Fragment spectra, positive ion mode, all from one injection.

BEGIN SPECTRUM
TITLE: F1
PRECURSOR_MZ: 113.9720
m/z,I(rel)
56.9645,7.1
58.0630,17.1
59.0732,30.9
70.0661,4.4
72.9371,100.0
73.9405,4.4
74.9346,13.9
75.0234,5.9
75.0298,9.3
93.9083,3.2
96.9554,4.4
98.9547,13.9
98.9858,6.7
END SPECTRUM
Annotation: Reads as inorganic or metal-containing ion. tR 4 s.

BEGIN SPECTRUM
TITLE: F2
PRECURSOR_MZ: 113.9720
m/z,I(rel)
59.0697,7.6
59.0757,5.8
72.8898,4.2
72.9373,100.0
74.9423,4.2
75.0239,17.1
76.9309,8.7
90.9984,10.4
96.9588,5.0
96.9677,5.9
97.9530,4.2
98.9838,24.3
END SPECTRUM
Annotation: Reads as inorganic or metal-containing ion. tR 6 s.

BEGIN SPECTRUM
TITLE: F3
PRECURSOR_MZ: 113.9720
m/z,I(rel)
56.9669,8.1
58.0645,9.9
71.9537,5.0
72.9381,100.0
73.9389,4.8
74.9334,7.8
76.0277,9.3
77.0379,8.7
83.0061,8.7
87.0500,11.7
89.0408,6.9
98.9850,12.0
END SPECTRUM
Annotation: Reads as inorganic or metal-containing ion. tR 7 s.

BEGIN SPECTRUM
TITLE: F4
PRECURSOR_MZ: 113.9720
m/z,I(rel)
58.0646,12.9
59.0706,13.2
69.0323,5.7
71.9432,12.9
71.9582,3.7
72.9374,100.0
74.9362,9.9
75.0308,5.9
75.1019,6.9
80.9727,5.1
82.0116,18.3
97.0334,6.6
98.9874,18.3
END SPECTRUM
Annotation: Reads as inorganic or metal-containing ion. tR 9 s.

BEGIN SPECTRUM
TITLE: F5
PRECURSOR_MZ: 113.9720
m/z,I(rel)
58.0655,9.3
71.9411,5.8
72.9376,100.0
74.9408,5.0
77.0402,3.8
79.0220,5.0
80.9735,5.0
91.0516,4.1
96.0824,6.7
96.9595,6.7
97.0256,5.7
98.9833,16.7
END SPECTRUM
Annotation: Reads as inorganic or metal-containing ion. tR 11 s.

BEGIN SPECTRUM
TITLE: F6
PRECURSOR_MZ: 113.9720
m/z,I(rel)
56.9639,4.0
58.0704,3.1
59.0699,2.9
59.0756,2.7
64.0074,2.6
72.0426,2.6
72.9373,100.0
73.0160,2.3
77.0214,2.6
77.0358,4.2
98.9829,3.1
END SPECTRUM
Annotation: Reads as inorganic or metal-containing ion. tR 12 s.

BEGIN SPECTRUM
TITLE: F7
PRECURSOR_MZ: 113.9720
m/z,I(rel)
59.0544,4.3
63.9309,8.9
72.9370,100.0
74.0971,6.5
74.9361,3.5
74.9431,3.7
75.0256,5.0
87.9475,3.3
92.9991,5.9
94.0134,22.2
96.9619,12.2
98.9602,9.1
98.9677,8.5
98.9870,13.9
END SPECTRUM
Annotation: Reads as inorganic or metal-containing ion. tR 14 s.

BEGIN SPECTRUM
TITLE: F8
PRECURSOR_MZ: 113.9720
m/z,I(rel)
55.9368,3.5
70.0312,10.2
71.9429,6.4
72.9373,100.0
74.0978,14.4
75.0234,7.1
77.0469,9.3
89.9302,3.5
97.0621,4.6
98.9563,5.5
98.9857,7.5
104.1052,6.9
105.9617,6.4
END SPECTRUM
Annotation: Reads as inorganic or metal-containing ion. tR 15 s.

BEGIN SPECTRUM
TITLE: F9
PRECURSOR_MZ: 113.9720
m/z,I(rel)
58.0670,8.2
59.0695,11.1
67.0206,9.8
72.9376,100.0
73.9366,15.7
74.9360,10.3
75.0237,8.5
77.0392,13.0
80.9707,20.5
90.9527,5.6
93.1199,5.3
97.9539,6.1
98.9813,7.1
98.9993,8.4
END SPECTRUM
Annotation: Reads as inorganic or metal-containing ion. A better scan would help confirm this. tR 16 s.

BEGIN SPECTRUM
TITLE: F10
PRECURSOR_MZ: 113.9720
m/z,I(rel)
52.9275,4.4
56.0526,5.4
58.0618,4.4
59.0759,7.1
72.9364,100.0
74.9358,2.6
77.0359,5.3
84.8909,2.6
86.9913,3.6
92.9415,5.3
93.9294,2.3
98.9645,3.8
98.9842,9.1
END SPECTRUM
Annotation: Reads as inorganic or metal-containing ion. tR 17 s.

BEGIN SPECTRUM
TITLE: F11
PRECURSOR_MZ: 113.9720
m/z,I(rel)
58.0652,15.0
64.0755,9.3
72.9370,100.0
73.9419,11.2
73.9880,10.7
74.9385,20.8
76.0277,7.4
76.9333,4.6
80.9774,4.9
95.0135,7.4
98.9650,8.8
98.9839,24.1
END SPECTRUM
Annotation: Reads as inorganic or metal-containing ion. tR 21 s.

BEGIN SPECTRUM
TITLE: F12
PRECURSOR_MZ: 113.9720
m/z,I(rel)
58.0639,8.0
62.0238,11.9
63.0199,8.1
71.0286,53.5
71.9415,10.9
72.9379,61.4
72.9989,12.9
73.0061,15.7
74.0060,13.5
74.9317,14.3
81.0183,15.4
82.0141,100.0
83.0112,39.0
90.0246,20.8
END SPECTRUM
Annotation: Reads as inorganic or metal-containing ion. A better scan would help confirm this. tR 22 s.

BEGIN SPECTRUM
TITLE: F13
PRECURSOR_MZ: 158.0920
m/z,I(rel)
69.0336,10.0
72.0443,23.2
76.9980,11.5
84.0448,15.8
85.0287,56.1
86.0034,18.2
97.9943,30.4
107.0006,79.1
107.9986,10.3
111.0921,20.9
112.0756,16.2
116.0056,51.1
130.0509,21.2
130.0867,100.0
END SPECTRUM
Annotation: Ion formula probably C6H12N3O2+. tR 33 s.

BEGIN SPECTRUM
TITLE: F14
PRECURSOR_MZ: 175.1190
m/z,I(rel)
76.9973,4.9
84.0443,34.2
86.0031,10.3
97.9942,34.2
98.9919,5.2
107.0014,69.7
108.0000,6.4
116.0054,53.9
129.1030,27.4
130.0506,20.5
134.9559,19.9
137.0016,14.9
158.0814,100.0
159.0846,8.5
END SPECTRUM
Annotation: Ion formula probably C6H15N4O2+. This spectrum alone may not be enough to confirm it. Much of the strong signal is not assigned to this ion. tR 39 s.

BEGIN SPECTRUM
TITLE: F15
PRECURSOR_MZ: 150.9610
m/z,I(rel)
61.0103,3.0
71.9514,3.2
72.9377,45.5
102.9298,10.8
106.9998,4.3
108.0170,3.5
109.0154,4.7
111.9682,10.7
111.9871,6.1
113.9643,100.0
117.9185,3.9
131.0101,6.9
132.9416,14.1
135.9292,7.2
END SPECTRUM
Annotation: Reads as inorganic or metal-containing ion. tR 40 s.

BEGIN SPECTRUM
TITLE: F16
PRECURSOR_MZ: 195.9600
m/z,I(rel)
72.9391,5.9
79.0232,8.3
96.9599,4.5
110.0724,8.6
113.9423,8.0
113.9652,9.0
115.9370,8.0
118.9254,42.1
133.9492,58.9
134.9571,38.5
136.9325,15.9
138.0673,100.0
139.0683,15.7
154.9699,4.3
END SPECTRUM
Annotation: Reads as inorganic or metal-containing ion. tR 41 s.

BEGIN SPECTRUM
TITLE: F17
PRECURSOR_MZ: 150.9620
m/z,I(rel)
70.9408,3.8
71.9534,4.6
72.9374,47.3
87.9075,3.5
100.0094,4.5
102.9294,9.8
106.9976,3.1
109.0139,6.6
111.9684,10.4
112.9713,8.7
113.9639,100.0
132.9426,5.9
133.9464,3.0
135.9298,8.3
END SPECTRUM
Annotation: Reads as inorganic or metal-containing ion. tR 41 s.

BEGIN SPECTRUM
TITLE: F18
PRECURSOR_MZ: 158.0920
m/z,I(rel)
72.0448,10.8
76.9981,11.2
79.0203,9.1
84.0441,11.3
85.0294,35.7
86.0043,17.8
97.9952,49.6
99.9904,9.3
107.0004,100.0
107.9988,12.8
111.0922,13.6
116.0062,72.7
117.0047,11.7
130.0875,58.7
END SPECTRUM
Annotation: Ion formula probably C6H12N3O2+. This spectrum alone may not be enough to confirm it. tR 45 s.

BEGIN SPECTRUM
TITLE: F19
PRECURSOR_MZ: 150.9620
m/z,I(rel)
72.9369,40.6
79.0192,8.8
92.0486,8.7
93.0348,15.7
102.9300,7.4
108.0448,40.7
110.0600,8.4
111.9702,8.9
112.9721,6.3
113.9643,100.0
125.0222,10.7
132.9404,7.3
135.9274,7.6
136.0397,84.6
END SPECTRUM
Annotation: Reads as inorganic or metal-containing ion. A better scan would help confirm this. tR 49 s.

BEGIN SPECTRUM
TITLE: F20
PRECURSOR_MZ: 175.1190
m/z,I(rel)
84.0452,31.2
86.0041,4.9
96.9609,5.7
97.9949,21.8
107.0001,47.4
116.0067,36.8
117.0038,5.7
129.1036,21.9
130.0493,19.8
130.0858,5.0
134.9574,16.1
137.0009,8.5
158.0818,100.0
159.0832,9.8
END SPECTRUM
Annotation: Ion formula probably C6H15N4O2+. This spectrum alone may not be enough to confirm it. Much of the strong signal is not assigned to this ion. tR 50 s.

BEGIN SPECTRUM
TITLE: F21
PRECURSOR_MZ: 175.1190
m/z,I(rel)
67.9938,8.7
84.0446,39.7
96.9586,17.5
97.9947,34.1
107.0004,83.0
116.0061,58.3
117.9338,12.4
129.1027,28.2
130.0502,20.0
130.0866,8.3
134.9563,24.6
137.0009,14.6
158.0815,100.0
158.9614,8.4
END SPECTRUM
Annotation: Ion formula probably C6H15N4O2+. This spectrum alone may not be enough to confirm it. Much of the strong signal is not assigned to this ion. tR 54 s.

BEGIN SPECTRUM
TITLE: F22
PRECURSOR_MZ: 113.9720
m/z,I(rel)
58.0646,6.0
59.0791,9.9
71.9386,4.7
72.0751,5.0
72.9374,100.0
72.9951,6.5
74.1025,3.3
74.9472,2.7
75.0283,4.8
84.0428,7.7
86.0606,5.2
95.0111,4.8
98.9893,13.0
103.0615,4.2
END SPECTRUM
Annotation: Reads as inorganic or metal-containing ion. A better scan would help confirm this. tR 79 s.

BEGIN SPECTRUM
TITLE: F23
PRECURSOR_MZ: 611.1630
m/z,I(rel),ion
127.0396,69.9,C6H7O3+
139.0396,62.6,C7H7O3+
179.0340,30.0,C9H7O4+
263.0546,56.4,C13H11O6+
275.0553,66.9,C14H11O6+
287.0555,99.6,C15H11O6+
299.0553,37.9,C16H11O6+
305.0648,58.0,C15H13O7+
307.0811,57.5,C15H15O7+
317.0654,71.1,C16H13O7+
425.0854,89.7,
426.0919,24.7,
443.0982,100.0,C22H19O10+
444.1010,24.8,
END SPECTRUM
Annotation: Ion formula probably C27H31O16+. A better scan would help confirm this. tR 80 s.

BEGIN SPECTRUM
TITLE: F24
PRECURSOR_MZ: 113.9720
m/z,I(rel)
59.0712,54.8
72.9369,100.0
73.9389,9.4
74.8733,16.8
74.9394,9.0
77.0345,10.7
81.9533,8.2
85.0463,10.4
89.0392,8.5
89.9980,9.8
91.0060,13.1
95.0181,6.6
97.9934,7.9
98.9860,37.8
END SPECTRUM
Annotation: Reads as inorganic or metal-containing ion. tR 85 s.

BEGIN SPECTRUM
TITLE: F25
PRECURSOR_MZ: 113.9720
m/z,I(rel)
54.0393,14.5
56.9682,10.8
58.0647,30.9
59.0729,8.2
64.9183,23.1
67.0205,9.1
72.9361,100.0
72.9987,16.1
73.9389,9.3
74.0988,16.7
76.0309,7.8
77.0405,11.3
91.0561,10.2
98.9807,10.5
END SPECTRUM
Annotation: Reads as inorganic or metal-containing ion. A better scan would help confirm this. tR 86 s.

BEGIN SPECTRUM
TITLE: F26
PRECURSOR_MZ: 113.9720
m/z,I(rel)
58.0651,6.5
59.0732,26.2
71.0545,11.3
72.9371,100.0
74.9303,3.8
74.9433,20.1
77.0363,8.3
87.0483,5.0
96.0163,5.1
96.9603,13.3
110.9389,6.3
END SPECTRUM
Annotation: Reads as inorganic or metal-containing ion. tR 87 s.

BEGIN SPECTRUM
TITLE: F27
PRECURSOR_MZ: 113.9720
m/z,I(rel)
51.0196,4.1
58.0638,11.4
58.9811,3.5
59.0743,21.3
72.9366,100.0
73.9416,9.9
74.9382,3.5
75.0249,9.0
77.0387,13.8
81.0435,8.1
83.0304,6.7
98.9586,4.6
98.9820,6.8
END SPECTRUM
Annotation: Reads as inorganic or metal-containing ion. A better scan would help confirm this. tR 88 s.

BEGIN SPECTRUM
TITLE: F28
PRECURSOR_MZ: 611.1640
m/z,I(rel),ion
127.0396,66.4,C6H7O3+
139.0396,68.0,C7H7O3+
151.0398,18.9,C8H7O3+
179.0343,34.7,C9H7O4+
263.0551,37.0,C13H11O6+
275.0554,45.3,C14H11O6+
287.0552,100.0,C15H11O6+
299.0563,23.7,C16H11O6+
305.0653,77.7,C15H13O7+
307.0812,66.5,C15H15O7+
317.0656,49.0,C16H13O7+
425.0873,64.2,
443.0975,72.7,C22H19O10+
444.1012,19.5,
END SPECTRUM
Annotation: Ion formula probably C27H31O16+. A better scan would help confirm this. tR 97 s.

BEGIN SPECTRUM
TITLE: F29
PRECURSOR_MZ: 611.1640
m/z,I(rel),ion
127.0398,62.5,C6H7O3+
139.0394,60.7,C7H7O3+
151.0402,21.4,C8H7O3+
179.0346,26.1,C9H7O4+
263.0554,34.9,C13H11O6+
275.0555,42.9,C14H11O6+
287.0555,100.0,C15H11O6+
299.0553,26.3,C16H11O6+
305.0662,82.2,C15H13O7+
307.0813,52.3,C15H15O7+
317.0657,51.7,C16H13O7+
425.0877,67.9,
443.0981,78.7,C22H19O10+
444.1009,20.9,
END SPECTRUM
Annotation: Ion formula probably C27H31O16+. A better scan would help confirm this. tR 98 s.

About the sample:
Sample origin: Camellia sinensis
Study design: Interlaboratory comparison of untargeted mass spectrometry data on green tea samples. Tea samples were each analysed in triplicate to assess sources of variability between labs and instruments.
Material: green tea
Project: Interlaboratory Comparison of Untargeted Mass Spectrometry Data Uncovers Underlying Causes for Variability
Keywords: natural products, green tea, comparison
Repository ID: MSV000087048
